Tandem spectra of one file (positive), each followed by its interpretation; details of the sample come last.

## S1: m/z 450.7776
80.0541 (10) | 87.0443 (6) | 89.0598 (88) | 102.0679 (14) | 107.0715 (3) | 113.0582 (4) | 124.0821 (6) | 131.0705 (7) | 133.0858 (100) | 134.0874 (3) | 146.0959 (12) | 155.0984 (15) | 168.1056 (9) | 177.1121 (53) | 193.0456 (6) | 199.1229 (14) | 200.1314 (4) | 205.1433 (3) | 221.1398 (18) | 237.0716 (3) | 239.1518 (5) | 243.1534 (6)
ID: Small ions: 146.0959 C10H12N+, 131.0705 C6H11O3+, 89.0598 C4H9O2+, 87.0443 C4H7O2+. Commonly read as 89.0598 (polyethylene glycol unit), though other structures fit. Formula: undetermined. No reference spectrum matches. Observed at 202 s.

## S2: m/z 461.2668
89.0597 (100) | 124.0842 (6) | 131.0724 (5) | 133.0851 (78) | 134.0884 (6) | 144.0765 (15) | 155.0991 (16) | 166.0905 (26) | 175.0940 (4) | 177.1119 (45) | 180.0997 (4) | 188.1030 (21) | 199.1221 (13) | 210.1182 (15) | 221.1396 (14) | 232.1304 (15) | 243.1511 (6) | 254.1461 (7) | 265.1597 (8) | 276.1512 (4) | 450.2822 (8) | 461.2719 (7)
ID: Small ions: 144.0765 C5H10N3O2+, 89.0597 C4H9O2+. Commonly read as 89.0597 (polyethylene glycol unit), though other structures fit. Formula: undetermined. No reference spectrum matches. Observed at 202 s.

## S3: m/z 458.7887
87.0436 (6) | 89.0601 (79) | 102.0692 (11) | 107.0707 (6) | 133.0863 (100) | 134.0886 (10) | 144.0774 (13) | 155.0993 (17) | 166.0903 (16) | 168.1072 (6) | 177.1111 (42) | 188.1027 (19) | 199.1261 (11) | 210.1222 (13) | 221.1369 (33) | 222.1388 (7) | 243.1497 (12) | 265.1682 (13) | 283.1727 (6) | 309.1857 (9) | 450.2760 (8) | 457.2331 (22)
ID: Small ions: 133.0863 C6H13O3+, 107.0707 C4H11O3+, 89.0601 C4H9O2+, 87.0436 C4H7O2+. Commonly read as 133.0863 (polyethylene glycol unit), 89.0601 (polyethylene glycol unit), though other structures fit. Formula: undetermined. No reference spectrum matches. Observed at 203 s.

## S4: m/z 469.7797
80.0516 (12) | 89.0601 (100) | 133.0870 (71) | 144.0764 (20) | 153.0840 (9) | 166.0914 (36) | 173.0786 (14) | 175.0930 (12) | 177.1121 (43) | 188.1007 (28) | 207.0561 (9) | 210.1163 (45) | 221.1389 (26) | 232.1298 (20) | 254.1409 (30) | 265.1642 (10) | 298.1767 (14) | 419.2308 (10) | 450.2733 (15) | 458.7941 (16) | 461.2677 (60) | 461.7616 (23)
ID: Small ions: 144.0764 C5H10N3O2+, 89.0601 C4H9O2+. Commonly read as 89.0601 (polyethylene glycol unit), though other structures fit. Formula: undetermined. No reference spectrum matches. Observed at 203 s.

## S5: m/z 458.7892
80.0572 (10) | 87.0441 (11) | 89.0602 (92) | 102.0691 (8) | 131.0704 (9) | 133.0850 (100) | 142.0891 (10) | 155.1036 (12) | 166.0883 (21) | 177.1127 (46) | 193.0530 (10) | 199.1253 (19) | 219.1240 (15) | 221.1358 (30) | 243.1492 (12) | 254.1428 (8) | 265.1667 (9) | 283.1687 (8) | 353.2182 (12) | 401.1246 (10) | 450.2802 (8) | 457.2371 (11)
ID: Small ions: 131.0704 C6H11O3+, 89.0602 C4H9O2+, 87.0441 C4H7O2+. Commonly read as 89.0602 (polyethylene glycol unit), though other structures fit. Formula: undetermined. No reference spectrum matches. Observed at 203 s.

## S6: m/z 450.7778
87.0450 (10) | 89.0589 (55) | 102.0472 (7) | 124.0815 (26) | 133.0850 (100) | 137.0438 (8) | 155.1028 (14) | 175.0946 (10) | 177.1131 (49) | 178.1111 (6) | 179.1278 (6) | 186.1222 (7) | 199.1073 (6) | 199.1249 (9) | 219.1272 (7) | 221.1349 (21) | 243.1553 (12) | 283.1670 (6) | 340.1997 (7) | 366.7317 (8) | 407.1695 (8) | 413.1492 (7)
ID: Small ions: 89.0589 C4H9O2+. Commonly read as 89.0589 (polyethylene glycol unit), though other structures fit. Formula: undetermined. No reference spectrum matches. Observed at 204 s.

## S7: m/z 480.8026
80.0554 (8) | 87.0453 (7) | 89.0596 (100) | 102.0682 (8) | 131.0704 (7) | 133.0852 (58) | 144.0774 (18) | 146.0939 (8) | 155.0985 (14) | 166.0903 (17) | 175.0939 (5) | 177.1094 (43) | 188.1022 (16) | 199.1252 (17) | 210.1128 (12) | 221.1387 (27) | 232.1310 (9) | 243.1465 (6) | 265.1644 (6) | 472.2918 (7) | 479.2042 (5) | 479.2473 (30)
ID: Small ions: 131.0704 C6H11O3+, 89.0596 C4H9O2+. Commonly read as 89.0596 (polyethylene glycol unit), though other structures fit. Formula: undetermined. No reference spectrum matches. Observed at 204 s.

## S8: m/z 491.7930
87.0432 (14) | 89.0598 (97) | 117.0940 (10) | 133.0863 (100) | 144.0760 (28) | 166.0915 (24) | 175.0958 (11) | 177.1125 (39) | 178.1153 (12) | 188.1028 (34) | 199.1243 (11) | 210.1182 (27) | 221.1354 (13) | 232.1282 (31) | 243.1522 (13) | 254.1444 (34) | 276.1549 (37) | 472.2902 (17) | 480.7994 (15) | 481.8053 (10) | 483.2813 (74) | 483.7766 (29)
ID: Small ions: 144.0760 C5H10N3O2+, 133.0863 C6H13O3+, 89.0598 C4H9O2+, 87.0432 C4H7O2+. Commonly read as 133.0863 (polyethylene glycol unit), 89.0598 (polyethylene glycol unit), though other structures fit. Formula: undetermined. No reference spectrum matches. Observed at 204 s.

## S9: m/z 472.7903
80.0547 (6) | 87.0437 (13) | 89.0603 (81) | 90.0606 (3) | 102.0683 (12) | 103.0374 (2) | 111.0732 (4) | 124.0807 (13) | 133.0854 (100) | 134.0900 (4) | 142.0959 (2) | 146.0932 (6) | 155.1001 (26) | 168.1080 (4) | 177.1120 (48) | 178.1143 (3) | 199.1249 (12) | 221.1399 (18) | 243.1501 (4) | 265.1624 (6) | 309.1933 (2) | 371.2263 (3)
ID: Small ions: 89.0603 C4H9O2+, 87.0437 C4H7O2+. Commonly read as 89.0603 (polyethylene glycol unit), though other structures fit. Formula: undetermined. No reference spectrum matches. Observed at 204 s.

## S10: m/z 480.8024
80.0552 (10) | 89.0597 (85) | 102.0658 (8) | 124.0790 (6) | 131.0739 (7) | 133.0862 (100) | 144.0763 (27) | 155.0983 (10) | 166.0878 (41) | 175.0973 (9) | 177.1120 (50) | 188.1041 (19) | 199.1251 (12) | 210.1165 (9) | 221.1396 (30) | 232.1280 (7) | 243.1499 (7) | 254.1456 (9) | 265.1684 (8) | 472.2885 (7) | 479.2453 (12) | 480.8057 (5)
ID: Small ions: 144.0763 C5H10N3O2+, 133.0862 C6H13O3+, 102.0658 C3H8N3O+, 89.0597 C4H9O2+. Commonly read as 133.0862 (polyethylene glycol unit), 89.0597 (polyethylene glycol unit), though other structures fit. Formula: undetermined. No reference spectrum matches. Observed at 205 s.

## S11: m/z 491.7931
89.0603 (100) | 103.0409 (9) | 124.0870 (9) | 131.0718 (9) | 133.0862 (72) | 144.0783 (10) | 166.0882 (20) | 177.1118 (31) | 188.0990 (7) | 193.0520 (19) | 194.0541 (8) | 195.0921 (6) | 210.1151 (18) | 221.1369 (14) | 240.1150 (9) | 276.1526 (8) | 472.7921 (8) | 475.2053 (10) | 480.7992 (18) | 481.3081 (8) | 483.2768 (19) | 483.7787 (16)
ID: Small ions: 133.0862 C6H13O3+, 89.0603 C4H9O2+. Commonly read as 133.0862 (polyethylene glycol unit), 89.0603 (polyethylene glycol unit), though other structures fit. Formula: undetermined. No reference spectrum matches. Observed at 206 s.

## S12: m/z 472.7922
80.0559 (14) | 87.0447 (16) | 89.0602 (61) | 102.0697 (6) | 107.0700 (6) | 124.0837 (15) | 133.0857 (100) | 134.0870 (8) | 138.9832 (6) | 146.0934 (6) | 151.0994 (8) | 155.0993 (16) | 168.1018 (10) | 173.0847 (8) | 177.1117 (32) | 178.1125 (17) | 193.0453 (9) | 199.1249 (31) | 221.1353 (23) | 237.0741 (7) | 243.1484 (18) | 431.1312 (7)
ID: Small ions: 107.0700 C4H11O3+, 89.0602 C4H9O2+, 87.0447 C4H7O2+. Commonly read as 89.0602 (polyethylene glycol unit), though other structures fit. Formula: undetermined. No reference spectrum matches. Observed at 206 s.

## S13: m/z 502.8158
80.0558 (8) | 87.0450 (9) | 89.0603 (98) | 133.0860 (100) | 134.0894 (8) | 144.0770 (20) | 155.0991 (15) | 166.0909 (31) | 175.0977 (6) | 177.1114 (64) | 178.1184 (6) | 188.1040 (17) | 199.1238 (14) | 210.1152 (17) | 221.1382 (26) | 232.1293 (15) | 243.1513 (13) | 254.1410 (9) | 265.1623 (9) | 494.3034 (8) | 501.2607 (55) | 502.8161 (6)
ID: Small ions: 133.0860 C6H13O3+, 89.0603 C4H9O2+. Commonly read as 133.0860 (polyethylene glycol unit), 89.0603 (polyethylene glycol unit), though other structures fit. Formula: undetermined. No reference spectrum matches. Observed at 207 s.

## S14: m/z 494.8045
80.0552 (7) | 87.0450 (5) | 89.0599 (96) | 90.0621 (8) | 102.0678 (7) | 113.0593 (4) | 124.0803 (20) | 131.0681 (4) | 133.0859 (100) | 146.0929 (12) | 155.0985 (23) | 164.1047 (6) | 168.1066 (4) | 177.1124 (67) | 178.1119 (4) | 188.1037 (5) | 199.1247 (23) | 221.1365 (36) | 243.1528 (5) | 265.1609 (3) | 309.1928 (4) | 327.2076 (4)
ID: Small ions: 133.0859 C6H13O3+, 89.0599 C4H9O2+. Commonly read as 133.0859 (polyethylene glycol unit), 89.0599 (polyethylene glycol unit), though other structures fit. Formula: undetermined. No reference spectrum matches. Observed at 207 s.

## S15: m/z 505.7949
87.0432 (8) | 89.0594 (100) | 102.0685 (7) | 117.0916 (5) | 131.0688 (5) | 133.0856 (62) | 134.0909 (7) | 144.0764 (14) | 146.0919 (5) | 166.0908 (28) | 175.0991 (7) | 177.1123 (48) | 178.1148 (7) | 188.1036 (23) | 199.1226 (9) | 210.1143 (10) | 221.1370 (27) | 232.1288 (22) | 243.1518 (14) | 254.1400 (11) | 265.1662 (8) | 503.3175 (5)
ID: Small ions: 144.0764 C5H10N3O2+, 117.0916 C6H13O2+, 89.0594 C4H9O2+, 87.0432 C4H7O2+. Commonly read as 89.0594 (polyethylene glycol unit), though other structures fit. Formula: undetermined. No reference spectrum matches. Observed at 207 s.

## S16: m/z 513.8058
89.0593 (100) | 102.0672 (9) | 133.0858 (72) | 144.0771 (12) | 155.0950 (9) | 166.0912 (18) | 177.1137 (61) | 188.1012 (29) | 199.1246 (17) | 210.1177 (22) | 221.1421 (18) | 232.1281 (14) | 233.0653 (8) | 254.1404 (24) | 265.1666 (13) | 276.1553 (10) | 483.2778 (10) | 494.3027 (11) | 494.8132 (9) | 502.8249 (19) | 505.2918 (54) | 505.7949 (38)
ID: Small ions: 89.0593 C4H9O2+. Commonly read as 89.0593 (polyethylene glycol unit), though other structures fit. Formula: undetermined. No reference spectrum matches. Observed at 208 s.

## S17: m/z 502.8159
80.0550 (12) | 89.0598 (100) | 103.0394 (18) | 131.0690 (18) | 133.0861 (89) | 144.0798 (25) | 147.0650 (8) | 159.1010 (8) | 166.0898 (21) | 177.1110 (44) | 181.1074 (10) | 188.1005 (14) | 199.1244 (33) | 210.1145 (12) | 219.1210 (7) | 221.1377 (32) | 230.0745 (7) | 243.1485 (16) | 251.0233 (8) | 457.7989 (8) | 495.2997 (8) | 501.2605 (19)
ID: Small ions: 133.0861 C6H13O3+, 103.0394 C4H7O3+, 89.0598 C4H9O2+. Commonly read as 133.0861 (polyethylene glycol unit), 89.0598 (polyethylene glycol unit), though other structures fit. Formula: undetermined. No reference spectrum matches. Observed at 209 s.

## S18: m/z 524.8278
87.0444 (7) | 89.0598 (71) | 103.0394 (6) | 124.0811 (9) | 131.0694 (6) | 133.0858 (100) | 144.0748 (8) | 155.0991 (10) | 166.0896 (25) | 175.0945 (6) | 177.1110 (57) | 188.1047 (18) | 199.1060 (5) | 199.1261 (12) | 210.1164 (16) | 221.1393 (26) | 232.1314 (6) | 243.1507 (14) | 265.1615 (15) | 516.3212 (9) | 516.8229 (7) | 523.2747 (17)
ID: Small ions: 103.0394 C4H7O3+, 89.0598 C4H9O2+, 87.0444 C4H7O2+. Commonly read as 89.0598 (polyethylene glycol unit), though other structures fit. Formula: undetermined. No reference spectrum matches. Observed at 209 s.

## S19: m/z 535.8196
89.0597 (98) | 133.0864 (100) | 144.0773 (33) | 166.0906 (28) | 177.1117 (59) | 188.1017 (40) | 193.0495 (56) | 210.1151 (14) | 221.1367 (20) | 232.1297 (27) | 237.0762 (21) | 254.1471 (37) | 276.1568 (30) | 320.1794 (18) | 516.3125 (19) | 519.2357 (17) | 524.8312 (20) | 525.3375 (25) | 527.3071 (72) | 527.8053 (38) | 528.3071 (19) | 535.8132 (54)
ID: Small ions: 133.0864 C6H13O3+, 89.0597 C4H9O2+. Commonly read as 133.0864 (polyethylene glycol unit), 89.0597 (polyethylene glycol unit), though other structures fit. Formula: undetermined. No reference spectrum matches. Observed at 210 s.

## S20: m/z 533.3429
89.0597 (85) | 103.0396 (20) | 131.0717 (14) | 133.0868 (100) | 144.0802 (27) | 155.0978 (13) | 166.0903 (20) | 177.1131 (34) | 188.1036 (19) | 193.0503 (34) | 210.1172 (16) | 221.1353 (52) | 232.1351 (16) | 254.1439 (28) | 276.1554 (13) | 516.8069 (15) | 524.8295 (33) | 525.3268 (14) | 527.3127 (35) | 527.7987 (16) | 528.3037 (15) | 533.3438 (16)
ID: Small ions: 144.0802 C10H10N+, 103.0396 C4H7O3+, 89.0597 C4H9O2+. Commonly read as 89.0597 (polyethylene glycol unit), though other structures fit. Formula: undetermined. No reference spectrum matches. Observed at 211 s.

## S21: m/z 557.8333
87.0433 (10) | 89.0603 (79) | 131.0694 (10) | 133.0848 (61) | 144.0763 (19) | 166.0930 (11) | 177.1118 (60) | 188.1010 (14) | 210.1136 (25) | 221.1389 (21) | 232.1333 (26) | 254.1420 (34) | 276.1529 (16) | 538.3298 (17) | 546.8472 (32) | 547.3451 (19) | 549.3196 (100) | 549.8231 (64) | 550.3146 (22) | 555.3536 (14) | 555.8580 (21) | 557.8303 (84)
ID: Small ions: 144.0763 C5H10N3O2+, 89.0603 C4H9O2+, 87.0433 C4H7O2+. Commonly read as 89.0603 (polyethylene glycol unit), though other structures fit. Formula: undetermined. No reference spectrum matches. Observed at 211 s.

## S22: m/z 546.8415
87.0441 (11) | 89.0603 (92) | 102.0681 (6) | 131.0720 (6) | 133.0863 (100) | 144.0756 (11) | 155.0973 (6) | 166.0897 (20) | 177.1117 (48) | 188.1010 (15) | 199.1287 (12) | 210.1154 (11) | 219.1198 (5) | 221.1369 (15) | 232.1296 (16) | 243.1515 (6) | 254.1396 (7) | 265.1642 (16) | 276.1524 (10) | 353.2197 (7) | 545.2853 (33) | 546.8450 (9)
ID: Small ions: 133.0863 C6H13O3+, 89.0603 C4H9O2+, 87.0441 C4H7O2+. Commonly read as 133.0863 (polyethylene glycol unit), 89.0603 (polyethylene glycol unit), though other structures fit. Formula: undetermined. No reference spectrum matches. Observed at 211 s.

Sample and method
Species: Homo sapiens
MS platform: maXis
Study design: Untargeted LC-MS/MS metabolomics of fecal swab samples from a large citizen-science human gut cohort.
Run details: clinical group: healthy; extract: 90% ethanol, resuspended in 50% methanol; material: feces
Data set: AmericanGut3K dataset
MassIVE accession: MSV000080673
